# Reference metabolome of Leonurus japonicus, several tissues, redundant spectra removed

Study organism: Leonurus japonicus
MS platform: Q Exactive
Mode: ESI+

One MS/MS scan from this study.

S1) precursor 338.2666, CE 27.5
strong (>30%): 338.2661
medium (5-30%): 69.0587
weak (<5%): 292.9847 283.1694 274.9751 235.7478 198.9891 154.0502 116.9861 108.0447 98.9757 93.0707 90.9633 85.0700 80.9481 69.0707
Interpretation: Small ions: 108.0447 C6H6NO+. No confident formula. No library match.
